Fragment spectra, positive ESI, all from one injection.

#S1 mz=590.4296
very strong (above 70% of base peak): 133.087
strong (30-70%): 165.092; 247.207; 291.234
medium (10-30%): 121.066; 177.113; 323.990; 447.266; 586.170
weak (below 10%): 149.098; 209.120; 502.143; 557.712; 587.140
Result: Tentatively CCCCCCCCCc1ccc(OCCOCCOCCOCCOCCOCCOCCOCCO)cc1 or a related isomer (C31H56O9, [M+NH4]+). RT 10.7 min.
Structure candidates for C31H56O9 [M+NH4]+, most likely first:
- CCCCCCCCCc1ccc(OCCOCCOCCOCCOCCOCCOCCOCCO)cc1: 0.33
- CCC(C)CCC(CC)c1ccc(OCCOCCOCCOCCOCCOCCOCCOCCO)cc1: 0.04
- CCCCCCC(C)(C)c1ccc(OCCOCCOCCOCCOCCOCCOCCOCCO)cc1: 0.04
- CCCCC(CCCC)c1ccc(OCCOCCOCCOCCOCCOCCOCCOCCO)cc1: 0.03
- something else: 0.56
Assigned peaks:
- m/z 121.066 C8H9O+
- m/z 165.092 C10H13O2+
- m/z 247.207 C17H27O+
- m/z 291.234 C19H31O2+

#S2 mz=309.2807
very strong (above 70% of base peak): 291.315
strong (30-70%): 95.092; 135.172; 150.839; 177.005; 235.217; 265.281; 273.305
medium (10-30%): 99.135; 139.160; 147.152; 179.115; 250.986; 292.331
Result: Ion formula C20H37O2+; adduct and structure open. A better scan would help confirm this. Some main peaks are unassigned, so the spectrum may be mixed. RT 10.8 min.

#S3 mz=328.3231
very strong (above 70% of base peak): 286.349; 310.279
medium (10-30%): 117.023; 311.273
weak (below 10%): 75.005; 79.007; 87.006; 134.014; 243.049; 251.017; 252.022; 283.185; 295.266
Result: Tentative composition C20H42NO2+. Some main peaks are unassigned, so the spectrum may be mixed. RT 10.5 min.

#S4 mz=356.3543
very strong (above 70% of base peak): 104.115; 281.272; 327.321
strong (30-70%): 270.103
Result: Ion formula C22H46NO2+; adduct and structure open. Some main peaks are unassigned, so the spectrum may be mixed. RT 10.6 min.

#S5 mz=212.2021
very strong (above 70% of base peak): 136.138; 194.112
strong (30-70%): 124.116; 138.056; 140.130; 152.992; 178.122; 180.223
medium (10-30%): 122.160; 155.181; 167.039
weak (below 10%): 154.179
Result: Tentative composition C13H26NO+. A better scan would help confirm this. Some main peaks are unassigned, so the spectrum may be mixed. RT 10.7 min.

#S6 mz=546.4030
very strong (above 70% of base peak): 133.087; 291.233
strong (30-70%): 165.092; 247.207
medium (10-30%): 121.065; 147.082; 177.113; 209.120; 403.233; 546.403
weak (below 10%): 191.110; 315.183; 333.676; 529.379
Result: Tentatively CCCCCCCCCc1ccc(OCCOCCOCCOCCOCCOCCOCCO)cc1 or a related isomer (C29H52O8, [M+NH4]+). RT 10.7 min.
Structure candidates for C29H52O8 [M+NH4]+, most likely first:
- CCCCCCCCCc1ccc(OCCOCCOCCOCCOCCOCCOCCO)cc1: 0.21
- CCCCCCC(C)(C)c1ccc(OCCOCCOCCOCCOCCOCCOCCO)cc1: 0.17
- something else: 0.62
Assigned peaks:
- m/z 121.065 C8H9O+
- m/z 165.092 C10H13O2+
- m/z 247.207 C17H27O+
- m/z 291.233 C19H31O2+
- m/z 315.183 C16H27O6+
- m/z 546.403 C29H56NO8+ precursor

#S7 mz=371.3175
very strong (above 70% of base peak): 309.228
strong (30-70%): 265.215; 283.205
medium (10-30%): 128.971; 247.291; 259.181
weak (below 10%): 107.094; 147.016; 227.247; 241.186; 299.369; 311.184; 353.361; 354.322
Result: Ion formula C22H43O4+; adduct and structure open. A better scan would help confirm this. Some main peaks are unassigned, so the spectrum may be mixed. RT 10.9 min.

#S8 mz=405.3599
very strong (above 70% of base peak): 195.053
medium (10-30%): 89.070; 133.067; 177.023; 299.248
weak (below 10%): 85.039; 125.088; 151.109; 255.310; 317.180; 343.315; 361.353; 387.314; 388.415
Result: Ion formula C23H49O5+; adduct and structure open. A better scan would help confirm this. Some main peaks are unassigned, so the spectrum may be mixed. RT 10.5 min.

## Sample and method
Source: Homo sapiens
Instrument: LTQ Orbitrap Velos
Preparation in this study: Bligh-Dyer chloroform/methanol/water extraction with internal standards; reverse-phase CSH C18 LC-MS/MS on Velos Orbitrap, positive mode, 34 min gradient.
Treatment: viral protein NSP2 plasmid
Material: cells
Strain: HEK293T
Time: 48 h
Study: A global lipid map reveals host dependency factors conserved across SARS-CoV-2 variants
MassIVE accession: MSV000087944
